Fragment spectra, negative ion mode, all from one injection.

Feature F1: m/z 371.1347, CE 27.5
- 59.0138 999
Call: C17H23O9-; most likely C17H24O9 as [M-H]-. No structure assigned.
Fragment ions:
  m/z 59.0138 C2H3O2-

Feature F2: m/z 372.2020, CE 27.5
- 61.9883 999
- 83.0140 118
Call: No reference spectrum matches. Tentative formulas, best first: C18H30NO7- (score 0.49, explains 61%). By mass alone: 83.0140 C4H3O2-.

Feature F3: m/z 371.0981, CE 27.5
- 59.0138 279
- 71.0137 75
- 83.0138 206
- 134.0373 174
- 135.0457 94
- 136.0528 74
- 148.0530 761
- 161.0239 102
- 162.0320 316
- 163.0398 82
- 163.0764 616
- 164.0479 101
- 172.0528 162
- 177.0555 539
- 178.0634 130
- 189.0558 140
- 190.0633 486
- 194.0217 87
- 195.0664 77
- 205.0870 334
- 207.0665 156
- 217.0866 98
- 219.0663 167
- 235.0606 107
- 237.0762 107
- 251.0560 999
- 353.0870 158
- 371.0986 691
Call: C16H19O10-; most likely C16H20O10 as [M-H]-. No structure assigned.
Fragment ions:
  m/z 59.0138 C2H3O2-
  m/z 71.0137 C3H3O2-
  m/z 83.0138 C4H3O2-
  m/z 134.0373 C8H6O2-•
  m/z 135.0457 C8H7O2-
  m/z 148.0530 C9H8O2-•
  m/z 162.0320 C9H6O3-•
  m/z 163.0398 C9H7O3-
  m/z 163.0764 C10H11O2-
  m/z 164.0479 C9H8O3-•
  m/z 172.0528 C11H8O2-•
  m/z 177.0555 C10H9O3-
  m/z 178.0634 C10H10O3-•
  m/z 189.0558 C11H9O3-
  m/z 190.0633 C11H10O3-•
  m/z 195.0664 C10H11O4-
  m/z 205.0870 C12H13O3-
  m/z 207.0665 C11H11O4-
  m/z 219.0663 C12H11O4-
  m/z 371.0986 C16H19O10- precursor

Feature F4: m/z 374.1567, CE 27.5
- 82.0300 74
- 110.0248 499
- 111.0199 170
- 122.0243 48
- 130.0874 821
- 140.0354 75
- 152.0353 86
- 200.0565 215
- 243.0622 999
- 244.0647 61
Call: Ion formula probably C15H24N3O8-.
Fragment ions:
  m/z 82.0300 C4H4NO-
  m/z 110.0248 C5H4NO2-
  m/z 111.0199 C4H3N2O2-
  m/z 122.0243 C6H4NO2-
  m/z 130.0874 C6H12NO2-
  m/z 140.0354 C6H6NO3-
  m/z 152.0353 C7H6NO3-
  m/z 200.0565 C8H10NO5-
  m/z 243.0622 C9H11N2O6-

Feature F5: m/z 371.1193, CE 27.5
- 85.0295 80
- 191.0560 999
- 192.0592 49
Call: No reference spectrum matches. No confident formula. Precursor loses C6H12O6 to 191.0560. By mass alone: 85.0295 C4H5O2-.

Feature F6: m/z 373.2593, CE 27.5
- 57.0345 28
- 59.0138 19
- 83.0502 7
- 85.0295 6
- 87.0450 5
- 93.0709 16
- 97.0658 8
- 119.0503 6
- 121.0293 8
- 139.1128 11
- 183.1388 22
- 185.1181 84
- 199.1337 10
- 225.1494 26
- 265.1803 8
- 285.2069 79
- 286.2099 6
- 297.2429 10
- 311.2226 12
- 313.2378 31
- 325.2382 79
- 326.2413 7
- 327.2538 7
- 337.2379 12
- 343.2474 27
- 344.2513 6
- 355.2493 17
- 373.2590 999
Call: Ion formula C20H37O6-; adduct and structure open.

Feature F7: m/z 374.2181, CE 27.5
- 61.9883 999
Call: Ion formula probably C18H32NO7-.

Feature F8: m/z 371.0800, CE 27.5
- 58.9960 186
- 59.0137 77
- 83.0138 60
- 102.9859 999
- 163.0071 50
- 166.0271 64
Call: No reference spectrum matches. No confident formula. By mass alone: 83.0138 C4H3O2-, 59.0137 C2H3O2-.

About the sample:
Source given for the study: Canna indica
MS platform: Q Exactive
Title: Reference metabolome of Canna indica, several tissues, redundant spectra removed
